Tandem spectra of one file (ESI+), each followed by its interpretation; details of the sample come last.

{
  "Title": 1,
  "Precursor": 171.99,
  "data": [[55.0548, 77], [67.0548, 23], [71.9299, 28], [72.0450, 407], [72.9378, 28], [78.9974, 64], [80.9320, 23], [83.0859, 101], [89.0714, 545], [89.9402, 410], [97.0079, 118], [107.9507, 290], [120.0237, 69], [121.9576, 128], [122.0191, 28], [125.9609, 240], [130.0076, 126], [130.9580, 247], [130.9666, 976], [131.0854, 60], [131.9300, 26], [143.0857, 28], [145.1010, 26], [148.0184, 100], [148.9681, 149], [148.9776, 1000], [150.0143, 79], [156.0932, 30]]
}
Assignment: Likely inorganic or metal-containing ion. Estimated probability 0.80. It comes off at 275 s.

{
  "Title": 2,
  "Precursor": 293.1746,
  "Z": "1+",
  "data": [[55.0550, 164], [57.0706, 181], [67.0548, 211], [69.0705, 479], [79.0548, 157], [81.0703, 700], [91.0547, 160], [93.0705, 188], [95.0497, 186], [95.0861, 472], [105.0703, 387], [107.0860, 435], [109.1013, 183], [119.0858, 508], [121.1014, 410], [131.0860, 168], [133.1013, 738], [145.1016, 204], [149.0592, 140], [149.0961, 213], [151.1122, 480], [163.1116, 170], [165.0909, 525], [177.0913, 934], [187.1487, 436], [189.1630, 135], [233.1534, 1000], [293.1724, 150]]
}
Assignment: Small ions: 163.1116 C11H15O+, 151.1122 C10H15O+, 149.0961 C10H13O+, 145.1016 C11H13+, 133.1013 C10H13+, 131.0860 C10H11+, 119.0858 C9H11+, 109.1013 C8H13+, 107.0860 C8H11+, 105.0703 C8H9+, 95.0861 C7H11+, 95.0497 C6H7O+, 93.0705 C7H9+, 91.0547 C7H7+, 81.0703 C6H9+, 79.0548 C6H7+, 67.0548 C5H7+. Commonly read as 91.0547 (benzyl or tropylium), though other structures fit. It comes off at 286 s.

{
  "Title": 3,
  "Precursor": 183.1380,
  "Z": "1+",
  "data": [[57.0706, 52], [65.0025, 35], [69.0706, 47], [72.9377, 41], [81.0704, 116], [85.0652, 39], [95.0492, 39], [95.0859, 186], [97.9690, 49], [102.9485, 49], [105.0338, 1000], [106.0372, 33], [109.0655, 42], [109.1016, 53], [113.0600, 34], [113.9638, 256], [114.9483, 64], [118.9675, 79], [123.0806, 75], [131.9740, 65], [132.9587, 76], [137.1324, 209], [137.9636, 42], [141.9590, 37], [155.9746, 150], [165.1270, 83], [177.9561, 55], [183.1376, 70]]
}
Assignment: Small ions: 137.1324 C10H17+, 123.0806 C8H11O+, 109.1016 C8H13+, 95.0859 C7H11+, 81.0704 C6H9+. It comes off at 278 s.

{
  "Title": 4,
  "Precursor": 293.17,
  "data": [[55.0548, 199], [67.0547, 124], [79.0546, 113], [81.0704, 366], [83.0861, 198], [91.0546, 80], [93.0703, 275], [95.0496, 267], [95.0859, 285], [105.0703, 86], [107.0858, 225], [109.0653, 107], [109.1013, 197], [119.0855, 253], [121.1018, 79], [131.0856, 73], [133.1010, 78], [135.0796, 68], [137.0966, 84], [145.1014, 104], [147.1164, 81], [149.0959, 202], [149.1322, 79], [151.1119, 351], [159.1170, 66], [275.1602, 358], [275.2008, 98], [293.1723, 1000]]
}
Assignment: Small ions: 159.1170 C12H15+, 151.1119 C10H15O+, 145.1014 C11H13+, 137.0966 C9H13O+, 133.1010 C10H13+, 131.0856 C10H11+, 119.0855 C9H11+, 109.1013 C8H13+, 109.0653 C7H9O+, 107.0858 C8H11+, 105.0703 C8H9+, 95.0859 C7H11+, 95.0496 C6H7O+, 93.0703 C7H9+, 91.0546 C7H7+, 83.0861 C6H11+, 81.0704 C6H9+, 79.0546 C6H7+, 67.0547 C5H7+, 55.0548 C4H7+. Commonly read as 91.0546 (benzyl or tropylium), though other structures fit. It comes off at 277 s.

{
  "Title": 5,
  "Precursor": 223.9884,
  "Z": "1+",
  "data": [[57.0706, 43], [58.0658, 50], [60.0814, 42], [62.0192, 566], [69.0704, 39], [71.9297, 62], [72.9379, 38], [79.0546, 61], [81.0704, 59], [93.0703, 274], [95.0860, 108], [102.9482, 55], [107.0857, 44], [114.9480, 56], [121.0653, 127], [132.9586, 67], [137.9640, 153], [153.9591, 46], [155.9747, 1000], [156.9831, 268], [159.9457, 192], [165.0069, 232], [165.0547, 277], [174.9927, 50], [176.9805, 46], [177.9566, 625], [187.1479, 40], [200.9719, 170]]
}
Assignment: Likely inorganic or metal-containing ion. Estimated probability 0.80. It comes off at 289 s.

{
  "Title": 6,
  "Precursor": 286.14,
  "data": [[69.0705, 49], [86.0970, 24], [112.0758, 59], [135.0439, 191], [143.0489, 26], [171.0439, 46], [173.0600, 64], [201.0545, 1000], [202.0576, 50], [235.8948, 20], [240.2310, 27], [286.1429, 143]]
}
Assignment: Small ions: 112.0758 C6H10NO+. It comes off at 275 s.

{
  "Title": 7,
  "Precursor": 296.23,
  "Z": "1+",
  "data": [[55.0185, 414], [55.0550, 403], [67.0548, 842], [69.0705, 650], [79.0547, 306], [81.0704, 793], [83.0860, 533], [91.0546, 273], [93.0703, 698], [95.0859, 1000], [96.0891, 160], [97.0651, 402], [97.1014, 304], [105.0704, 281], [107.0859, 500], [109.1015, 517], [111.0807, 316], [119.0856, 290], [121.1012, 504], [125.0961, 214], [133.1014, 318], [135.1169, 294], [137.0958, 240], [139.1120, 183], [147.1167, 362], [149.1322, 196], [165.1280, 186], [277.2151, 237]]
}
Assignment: Ion formula C18H31O3+; adduct and structure open. The selected precursor is its M+1 isotope peak. Estimated probability 0.98. It comes off at 274 s.

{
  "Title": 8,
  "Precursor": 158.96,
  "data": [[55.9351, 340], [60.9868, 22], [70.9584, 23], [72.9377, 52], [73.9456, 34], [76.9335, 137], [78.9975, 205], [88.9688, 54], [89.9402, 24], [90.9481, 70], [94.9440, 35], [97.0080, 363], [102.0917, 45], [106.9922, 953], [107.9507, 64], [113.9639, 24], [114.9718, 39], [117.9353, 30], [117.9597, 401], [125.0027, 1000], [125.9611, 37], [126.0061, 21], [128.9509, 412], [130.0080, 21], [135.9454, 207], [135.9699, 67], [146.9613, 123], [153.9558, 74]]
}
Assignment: Likely calcium adduct ion: CaC4H2NO2Na+. Estimated probability 0.69. It comes off at 285 s.

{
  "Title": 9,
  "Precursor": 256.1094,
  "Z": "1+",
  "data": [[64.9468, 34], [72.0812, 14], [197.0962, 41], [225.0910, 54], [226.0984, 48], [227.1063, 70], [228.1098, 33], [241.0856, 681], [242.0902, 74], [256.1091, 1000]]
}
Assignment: Likely calcium adduct ion: CaC10H20N2O3+. Estimated probability 0.64. It comes off at 278 s.

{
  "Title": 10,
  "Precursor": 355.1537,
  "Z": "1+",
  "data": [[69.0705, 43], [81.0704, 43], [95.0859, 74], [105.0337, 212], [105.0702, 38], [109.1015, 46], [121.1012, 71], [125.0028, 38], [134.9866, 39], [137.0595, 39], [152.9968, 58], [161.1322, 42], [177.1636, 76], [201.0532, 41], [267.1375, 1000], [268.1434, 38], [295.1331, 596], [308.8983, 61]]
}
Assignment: Small ions: 95.0859 C7H11+. It comes off at 288 s.

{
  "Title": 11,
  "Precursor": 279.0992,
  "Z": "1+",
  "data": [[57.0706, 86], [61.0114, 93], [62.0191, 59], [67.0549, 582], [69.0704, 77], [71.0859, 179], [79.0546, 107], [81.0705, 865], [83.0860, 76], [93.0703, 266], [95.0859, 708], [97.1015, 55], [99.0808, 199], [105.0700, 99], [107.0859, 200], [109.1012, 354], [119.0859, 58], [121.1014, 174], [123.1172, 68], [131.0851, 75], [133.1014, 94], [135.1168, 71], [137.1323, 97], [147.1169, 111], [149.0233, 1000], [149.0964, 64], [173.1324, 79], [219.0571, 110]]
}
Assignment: Small ions: 149.0964 C10H13O+, 149.0233 C8H5O3+, 137.1323 C10H17+, 135.1168 C10H15+, 133.1014 C10H13+, 123.1172 C9H15+, 119.0859 C9H11+, 109.1012 C8H13+, 107.0859 C8H11+, 105.0700 C8H9+, 99.0808 C6H11O+, 97.1015 C7H13+, 95.0859 C7H11+, 93.0703 C7H9+, 83.0860 C6H11+, 81.0705 C6H9+, 79.0546 C6H7+, 71.0859 C5H11+, 69.0704 C5H9+. Commonly read as 149.0233 (phthalate), though other structures fit. It comes off at 284 s.

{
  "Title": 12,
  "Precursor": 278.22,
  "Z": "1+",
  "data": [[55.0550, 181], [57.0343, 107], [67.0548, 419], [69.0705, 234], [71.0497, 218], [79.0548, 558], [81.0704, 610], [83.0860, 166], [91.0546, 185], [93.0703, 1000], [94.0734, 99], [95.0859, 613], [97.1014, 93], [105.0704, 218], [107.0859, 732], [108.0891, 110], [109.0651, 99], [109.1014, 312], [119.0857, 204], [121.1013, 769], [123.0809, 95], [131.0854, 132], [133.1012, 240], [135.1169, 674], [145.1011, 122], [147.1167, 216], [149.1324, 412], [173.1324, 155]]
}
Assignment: Best ion formula, uncertain: C18H29O2+. The selected precursor is its M+1 isotope peak. Estimated probability 0.70. It comes off at 272 s.

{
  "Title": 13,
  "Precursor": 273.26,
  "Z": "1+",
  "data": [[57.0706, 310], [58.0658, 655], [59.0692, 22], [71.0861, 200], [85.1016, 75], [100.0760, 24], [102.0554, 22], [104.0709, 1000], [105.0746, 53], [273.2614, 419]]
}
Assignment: Small ions: 85.1016 C6H13+, 71.0861 C5H11+. It comes off at 272 s.

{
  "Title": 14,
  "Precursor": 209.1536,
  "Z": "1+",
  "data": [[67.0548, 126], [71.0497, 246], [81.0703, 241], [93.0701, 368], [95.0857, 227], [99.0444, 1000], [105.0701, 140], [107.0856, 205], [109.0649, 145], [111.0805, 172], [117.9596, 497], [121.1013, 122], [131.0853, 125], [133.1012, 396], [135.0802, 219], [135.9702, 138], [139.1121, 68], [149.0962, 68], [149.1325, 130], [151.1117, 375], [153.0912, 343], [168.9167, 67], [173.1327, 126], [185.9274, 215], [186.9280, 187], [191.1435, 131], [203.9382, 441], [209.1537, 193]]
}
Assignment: Small ions: 151.1117 C10H15O+, 149.1325 C11H17+, 149.0962 C10H13O+, 139.1121 C9H15O+, 135.0802 C9H11O+, 133.1012 C10H13+, 111.0805 C7H11O+, 109.0649 C7H9O+, 107.0856 C8H11+, 105.0701 C8H9+, 99.0444 C5H7O2+, 95.0857 C7H11+, 93.0701 C7H9+, 81.0703 C6H9+, 71.0497 C4H7O+, 67.0548 C5H7+. It comes off at 273 s.

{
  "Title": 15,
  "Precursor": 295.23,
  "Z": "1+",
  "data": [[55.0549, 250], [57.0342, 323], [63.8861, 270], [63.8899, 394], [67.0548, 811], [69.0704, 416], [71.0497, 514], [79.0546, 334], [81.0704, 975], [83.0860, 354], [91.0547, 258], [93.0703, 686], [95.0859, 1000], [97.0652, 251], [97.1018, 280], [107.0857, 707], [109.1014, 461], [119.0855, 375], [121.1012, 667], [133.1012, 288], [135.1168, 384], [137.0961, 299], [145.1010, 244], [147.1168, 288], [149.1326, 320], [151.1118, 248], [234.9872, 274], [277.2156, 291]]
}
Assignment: Small ions: 95.0859 C7H11+, 93.0703 C7H9+, 91.0547 C7H7+, 83.0860 C6H11+, 81.0704 C6H9+, 79.0546 C6H7+, 71.0497 C4H7O+, 69.0704 C5H9+, 67.0548 C5H7+. Commonly read as 91.0547 (benzyl or tropylium), though other structures fit. It comes off at 271 s.

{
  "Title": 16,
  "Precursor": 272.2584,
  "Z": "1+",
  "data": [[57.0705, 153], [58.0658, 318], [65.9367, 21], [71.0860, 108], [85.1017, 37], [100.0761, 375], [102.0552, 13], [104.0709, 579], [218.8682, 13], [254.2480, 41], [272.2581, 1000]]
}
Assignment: Small ions: 104.0709 C4H10NO2+, 100.0761 C5H10NO+, 85.1017 C6H13+, 71.0860 C5H11+. It comes off at 273 s.

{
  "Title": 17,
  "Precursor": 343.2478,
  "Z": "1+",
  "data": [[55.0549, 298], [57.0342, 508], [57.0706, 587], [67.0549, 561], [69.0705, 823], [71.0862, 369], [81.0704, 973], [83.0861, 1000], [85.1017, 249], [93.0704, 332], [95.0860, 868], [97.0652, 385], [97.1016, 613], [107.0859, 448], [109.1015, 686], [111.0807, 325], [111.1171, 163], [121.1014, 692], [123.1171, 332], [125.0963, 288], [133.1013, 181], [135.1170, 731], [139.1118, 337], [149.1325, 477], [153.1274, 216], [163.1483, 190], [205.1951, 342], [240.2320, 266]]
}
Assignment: Small ions: 163.1483 C12H19+, 153.1274 C10H17O+, 149.1325 C11H17+, 139.1118 C9H15O+, 135.1170 C10H15+, 133.1013 C10H13+, 125.0963 C8H13O+, 123.1171 C9H15+, 111.1171 C8H15+, 111.0807 C7H11O+, 109.1015 C8H13+, 107.0859 C8H11+, 97.1016 C7H13+, 97.0652 C6H9O+, 95.0860 C7H11+, 93.0704 C7H9+, 85.1017 C6H13+, 83.0861 C6H11+, 81.0704 C6H9+, 71.0862 C5H11+. It comes off at 290 s.

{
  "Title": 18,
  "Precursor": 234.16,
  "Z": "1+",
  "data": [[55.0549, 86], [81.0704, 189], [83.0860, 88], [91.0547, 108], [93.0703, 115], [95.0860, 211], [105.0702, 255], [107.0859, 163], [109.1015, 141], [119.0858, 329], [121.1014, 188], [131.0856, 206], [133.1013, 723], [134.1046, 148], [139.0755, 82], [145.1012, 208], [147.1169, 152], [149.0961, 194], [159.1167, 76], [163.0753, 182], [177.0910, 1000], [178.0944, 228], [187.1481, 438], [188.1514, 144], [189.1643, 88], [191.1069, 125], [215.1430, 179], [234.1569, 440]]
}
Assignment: Small ions: 159.1167 C12H15+, 149.0961 C10H13O+, 147.1169 C11H15+, 145.1012 C11H13+, 133.1013 C10H13+, 131.0856 C10H11+, 119.0858 C9H11+, 109.1015 C8H13+, 107.0859 C8H11+, 105.0702 C8H9+, 95.0860 C7H11+, 93.0703 C7H9+, 91.0547 C7H7+, 83.0860 C6H11+, 81.0704 C6H9+. It comes off at 287 s.

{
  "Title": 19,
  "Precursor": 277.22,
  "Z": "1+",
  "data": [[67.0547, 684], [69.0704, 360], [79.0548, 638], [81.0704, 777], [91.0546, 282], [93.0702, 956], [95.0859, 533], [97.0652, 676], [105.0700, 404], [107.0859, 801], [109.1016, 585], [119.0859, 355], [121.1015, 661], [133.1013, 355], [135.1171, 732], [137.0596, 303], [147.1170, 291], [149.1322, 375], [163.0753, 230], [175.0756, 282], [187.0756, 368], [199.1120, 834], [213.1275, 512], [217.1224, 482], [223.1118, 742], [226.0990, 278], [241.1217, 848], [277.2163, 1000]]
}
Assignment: Small ions: 69.0704 C5H9+, 67.0547 C5H7+. It comes off at 289 s.

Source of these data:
Organism: Euphorbiaceae
Instrument: Q-Exactive Plus
Preparation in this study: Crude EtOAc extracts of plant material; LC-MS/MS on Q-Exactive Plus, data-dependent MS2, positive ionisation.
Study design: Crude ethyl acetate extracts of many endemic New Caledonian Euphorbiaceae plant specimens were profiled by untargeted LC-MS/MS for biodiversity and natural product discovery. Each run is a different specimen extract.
Material: plant crude extract
Extract: ethyl acetate
Setting: New Caledonia
Method: Q-Exactive Plus, ddMS2, positive mode
Title: New Caledonian Euphorbiaceae part2
